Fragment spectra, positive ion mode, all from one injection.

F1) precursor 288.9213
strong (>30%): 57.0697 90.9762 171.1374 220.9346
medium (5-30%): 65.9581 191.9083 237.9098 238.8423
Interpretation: No annotation. It comes off at 10.6 min. Energy setting: 35.

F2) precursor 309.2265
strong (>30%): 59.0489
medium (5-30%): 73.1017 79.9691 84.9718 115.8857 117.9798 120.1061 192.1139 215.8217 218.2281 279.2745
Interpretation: Ion formula probably C15H33O6+. This scan alone may not settle the call. Some main peaks are unassigned, so the spectrum may be mixed. It comes off at 10.6 min. Energy setting: 35.

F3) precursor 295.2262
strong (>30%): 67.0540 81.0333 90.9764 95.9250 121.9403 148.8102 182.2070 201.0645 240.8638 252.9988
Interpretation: Ion formula probably C18H31O3+. Some main peaks are unassigned, so the spectrum may be mixed. It comes off at 10.6 min. Energy setting: 35.

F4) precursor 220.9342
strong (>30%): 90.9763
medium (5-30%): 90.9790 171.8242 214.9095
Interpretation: Reads as inorganic or metal-containing ion. (p = 0.65). It comes off at 10.6 min. Energy setting: 35.

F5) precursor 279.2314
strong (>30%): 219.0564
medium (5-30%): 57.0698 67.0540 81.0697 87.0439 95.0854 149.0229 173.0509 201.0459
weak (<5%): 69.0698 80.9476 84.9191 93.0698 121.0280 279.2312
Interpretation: The ion is C18H31O2+. This ion alone may not settle the call. The spectrum may be mixed. It comes off at 10.6 min. Energy setting: 35.

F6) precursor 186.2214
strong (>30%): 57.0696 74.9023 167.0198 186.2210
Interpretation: The ion is C12H28N+. It comes off at 10.6 min. Energy setting: 35.

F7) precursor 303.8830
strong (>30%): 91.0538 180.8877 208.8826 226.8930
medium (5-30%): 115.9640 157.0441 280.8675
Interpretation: Reads as inorganic or metal-containing ion. (p = 0.80). It comes off at 10.6 min. Energy setting: 35.

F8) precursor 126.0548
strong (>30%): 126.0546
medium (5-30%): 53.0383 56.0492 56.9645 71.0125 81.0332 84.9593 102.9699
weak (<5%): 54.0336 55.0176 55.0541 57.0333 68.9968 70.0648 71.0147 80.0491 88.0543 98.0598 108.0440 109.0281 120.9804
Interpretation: Ion C6H8NO2+, likely [M+H]+ of C6H7NO2; structure open. (p = 0.80). It comes off at 10.6 min. Energy setting: 35.
Fragment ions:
- m/z 53.0383 C4H5+ (C2H3NO2 lost)
- m/z 54.0336 C3H4N+ (C3H4O2 lost)
- m/z 55.0176 C3H3O+ (C3H5NO lost)
- m/z 55.0541 C4H7+ (C2HNO2 lost)
- m/z 56.0492 C3H6N+ (C3H2O2 lost)
- m/z 57.0333 C3H5O+ (C3H3NO lost)
- m/z 68.9968 C3HO2+ (C3H7N lost)
- m/z 70.0648 C4H8N+ (C2O2 lost)
- m/z 71.0125 C3H3O2+ (C3H5N lost)
- m/z 80.0491 C5H6N+ (CH2O2 lost)
- m/z 81.0332 C5H5O+ (CH3NO lost)
- m/z 98.0598 C5H8NO+ (CO lost)
- m/z 108.0440 C6H6NO+ (H2O lost)
- m/z 109.0281 C6H5O2+ (NH3 lost)
- m/z 126.0546 C6H8NO2+ (precursor)
Ranked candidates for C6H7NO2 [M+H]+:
- 7-methyl-4H-1,4-oxazepin-5-one, CC1=CC(=O)NC=CO1, p=0.09
- 2-methyl-4H-1,4-oxazepin-5-one, CC1=CNC(=O)C=CO1, p=0.06
- Cc1occc(=O)c1N (in silico), p=0.04
- 2-methyl-1,4-oxazepin-6-ol, CC1=CN=CC(O)=CO1, p=0.03
- Cc1c(N)occc1=O (in silico), p=0.03
- something else, p=0.75

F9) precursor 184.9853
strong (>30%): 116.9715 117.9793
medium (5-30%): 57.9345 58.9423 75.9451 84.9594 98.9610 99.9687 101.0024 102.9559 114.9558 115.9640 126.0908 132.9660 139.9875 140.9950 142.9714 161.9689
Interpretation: Reads as inorganic or metal-containing ion. (p = 0.80). It comes off at 10.6 min. Energy setting: 35.

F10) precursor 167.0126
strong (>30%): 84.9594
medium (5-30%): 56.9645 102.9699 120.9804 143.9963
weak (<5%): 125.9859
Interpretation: Reads as calcium adduct ion (CaC5H7N2O2+). (p = 0.75). It comes off at 10.6 min. Energy setting: 35.

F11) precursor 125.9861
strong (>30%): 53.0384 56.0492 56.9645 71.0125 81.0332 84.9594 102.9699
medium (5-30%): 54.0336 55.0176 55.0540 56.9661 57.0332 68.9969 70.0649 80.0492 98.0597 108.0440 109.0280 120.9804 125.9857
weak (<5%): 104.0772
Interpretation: Unknown. The spectrum may be mixed. It comes off at 10.6 min. Energy setting: 35.

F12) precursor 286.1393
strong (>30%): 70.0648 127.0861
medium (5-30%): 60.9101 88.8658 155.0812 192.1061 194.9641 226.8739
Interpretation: Ion formula probably C12H20N3O5+. Class: Carboxylic acids and derivatives. (p = 0.88). It comes off at 10.6 min. Energy setting: 35.
Fragment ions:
- m/z 70.0648 C4H8N+
- m/z 127.0861 C6H11N2O+
- m/z 155.0812 C7H11N2O2+
Ranked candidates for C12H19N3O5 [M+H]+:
- Glycyl-prolyl-hydroxyproline, NCC(=O)N1CCCC1C(=O)N1CC(O)CC1C(=O)O, p=0.20
- Gly-Pro-Hyp, NCC(=O)N1CCCC1C(=O)N1CCC(O)C1C(=O)O, p=0.12
- something else, p=0.68

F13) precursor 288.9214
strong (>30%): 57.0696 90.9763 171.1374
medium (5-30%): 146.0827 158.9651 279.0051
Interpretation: No confident match or formula. It comes off at 10.6 min. Energy setting: 35.

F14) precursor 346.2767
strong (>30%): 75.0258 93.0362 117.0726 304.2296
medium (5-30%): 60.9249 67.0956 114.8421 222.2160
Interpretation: Losses from the precursor: C3H6 to 304.2296. Tentative formulas, best first: C19H40NO2S+, score 0.30. It comes off at 10.6 min. Energy setting: 35.

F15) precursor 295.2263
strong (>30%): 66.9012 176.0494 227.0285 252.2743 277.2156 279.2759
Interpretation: Ion formula probably C18H31O3+. Some main peaks are unassigned, so the spectrum may be mixed. It comes off at 10.6 min. Energy setting: 35.

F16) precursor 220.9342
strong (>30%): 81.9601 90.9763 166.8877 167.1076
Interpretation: Reads as inorganic or metal-containing ion. (p = 0.65). It comes off at 10.6 min. Energy setting: 35.

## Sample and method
Organism or sample type: Homo sapiens
Acquired on: Obitrap ID-X Tribrid
Sample: material: tibial bone; clinical group: deceased body donor; decomposition stage: Skeletonised; method: HILIC, positive ESI, metabolomics; time: 872 days post-mortem
Dataset: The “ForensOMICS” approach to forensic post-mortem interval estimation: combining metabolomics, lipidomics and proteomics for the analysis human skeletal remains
